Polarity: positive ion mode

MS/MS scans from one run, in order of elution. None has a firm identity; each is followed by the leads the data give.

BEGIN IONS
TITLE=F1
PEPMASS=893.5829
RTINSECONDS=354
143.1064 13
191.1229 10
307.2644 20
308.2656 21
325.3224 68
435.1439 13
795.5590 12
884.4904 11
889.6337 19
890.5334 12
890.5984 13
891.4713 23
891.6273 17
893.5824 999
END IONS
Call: By mass alone: 143.1064 C8H15O2+.

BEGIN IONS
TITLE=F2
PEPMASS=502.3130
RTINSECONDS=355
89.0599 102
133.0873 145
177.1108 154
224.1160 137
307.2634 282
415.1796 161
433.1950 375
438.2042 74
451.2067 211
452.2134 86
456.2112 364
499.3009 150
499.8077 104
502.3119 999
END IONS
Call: Ion formula probably C27H45NNaO6+. This scan alone may not settle the call.

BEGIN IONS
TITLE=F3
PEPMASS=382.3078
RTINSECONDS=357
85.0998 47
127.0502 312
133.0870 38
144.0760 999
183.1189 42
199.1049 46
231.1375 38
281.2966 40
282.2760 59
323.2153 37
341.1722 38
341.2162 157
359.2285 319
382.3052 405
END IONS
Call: Ion formula probably C21H40N3O3+. This scan alone may not settle the call. Estimated probability 0.81.
Assigned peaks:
- 127.0502 C5H7N2O2+
- 144.0760 C5H10N3O2+
- 382.3052 C21H40N3O3+ precursor

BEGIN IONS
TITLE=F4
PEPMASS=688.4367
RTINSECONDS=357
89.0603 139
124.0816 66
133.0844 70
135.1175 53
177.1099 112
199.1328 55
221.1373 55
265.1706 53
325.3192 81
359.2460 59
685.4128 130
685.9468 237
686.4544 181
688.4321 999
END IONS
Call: By mass alone: 89.0603 C4H9O2+.

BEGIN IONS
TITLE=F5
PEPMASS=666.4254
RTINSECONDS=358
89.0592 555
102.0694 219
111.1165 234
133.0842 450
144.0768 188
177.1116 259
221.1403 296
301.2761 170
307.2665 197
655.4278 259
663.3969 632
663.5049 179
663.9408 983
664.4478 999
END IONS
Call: By mass alone: 111.1165 C8H15+, 89.0592 C4H9O2+.

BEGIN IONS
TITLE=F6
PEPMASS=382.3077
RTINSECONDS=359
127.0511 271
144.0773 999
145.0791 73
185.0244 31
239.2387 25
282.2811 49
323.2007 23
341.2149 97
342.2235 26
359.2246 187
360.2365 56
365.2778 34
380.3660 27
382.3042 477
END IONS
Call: Ion formula probably C21H40N3O3+. This scan alone may not settle the call. Estimated probability 0.79.
Assigned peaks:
- 144.0773 C5H10N3O2+
- 382.3042 C21H40N3O3+ precursor

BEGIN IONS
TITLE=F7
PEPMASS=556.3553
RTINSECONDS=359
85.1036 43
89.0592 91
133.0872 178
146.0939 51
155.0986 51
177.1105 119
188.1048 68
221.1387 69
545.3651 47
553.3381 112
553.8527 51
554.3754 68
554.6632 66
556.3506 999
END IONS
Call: By mass alone: 89.0592 C4H9O2+.

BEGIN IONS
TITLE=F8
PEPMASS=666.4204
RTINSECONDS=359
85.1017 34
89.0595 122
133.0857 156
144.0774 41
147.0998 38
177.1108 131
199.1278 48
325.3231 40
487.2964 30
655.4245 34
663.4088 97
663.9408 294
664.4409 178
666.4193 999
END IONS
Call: By mass alone: 133.0857 C6H13O3+, 89.0595 C4H9O2+, 85.1017 C6H13+.

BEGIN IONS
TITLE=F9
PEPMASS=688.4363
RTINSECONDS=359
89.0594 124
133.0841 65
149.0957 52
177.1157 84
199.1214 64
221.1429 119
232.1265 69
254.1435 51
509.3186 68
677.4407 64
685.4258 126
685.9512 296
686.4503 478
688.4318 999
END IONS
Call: By mass alone: 149.0957 C10H13O+, 89.0594 C4H9O2+.

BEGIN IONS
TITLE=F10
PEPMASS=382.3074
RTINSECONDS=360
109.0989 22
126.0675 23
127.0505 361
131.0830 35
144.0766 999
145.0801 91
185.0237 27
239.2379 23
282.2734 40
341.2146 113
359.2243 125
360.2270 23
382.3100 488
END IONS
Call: Ion formula probably C21H40N3O3+. This scan alone may not settle the call. Estimated probability 0.79.
Assigned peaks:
- 127.0505 C5H7N2O2+
- 144.0766 C5H10N3O2+
- 382.3100 C21H40N3O3+ precursor

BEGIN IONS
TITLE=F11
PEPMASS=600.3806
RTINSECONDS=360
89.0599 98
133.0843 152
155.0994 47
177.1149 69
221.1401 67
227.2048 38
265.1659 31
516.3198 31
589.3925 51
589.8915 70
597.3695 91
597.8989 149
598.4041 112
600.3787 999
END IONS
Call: By mass alone: 89.0599 C4H9O2+.

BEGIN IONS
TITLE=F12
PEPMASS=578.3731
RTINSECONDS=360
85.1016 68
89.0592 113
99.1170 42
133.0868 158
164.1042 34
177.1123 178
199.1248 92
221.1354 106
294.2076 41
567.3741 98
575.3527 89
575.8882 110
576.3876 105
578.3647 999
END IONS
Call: By mass alone: 99.1170 C7H15+, 89.0592 C4H9O2+, 85.1016 C6H13+.

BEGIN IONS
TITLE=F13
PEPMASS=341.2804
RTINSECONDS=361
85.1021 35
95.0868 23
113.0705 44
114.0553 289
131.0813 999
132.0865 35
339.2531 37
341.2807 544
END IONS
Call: C19H37N2O3+; most likely C19H36N2O3 as [M+H]+. No structure assigned. This scan alone may not settle the call. Estimated probability 0.75.
Assigned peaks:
- 113.0705 C5H9N2O+
- 114.0553 C5H8NO2+
- 131.0813 C5H11N2O2+
- 341.2807 C19H37N2O3+ precursor

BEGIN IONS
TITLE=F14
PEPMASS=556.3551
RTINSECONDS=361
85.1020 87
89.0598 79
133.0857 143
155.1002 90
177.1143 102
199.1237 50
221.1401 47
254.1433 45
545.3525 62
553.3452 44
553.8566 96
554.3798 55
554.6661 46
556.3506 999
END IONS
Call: By mass alone: 133.0857 C6H13O3+, 89.0598 C4H9O2+.

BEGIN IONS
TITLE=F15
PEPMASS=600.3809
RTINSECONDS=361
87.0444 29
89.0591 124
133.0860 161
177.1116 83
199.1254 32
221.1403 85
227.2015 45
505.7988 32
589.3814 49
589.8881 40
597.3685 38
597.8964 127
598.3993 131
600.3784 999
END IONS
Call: By mass alone: 133.0860 C6H13O3+, 89.0591 C4H9O2+, 87.0444 C4H7O2+.
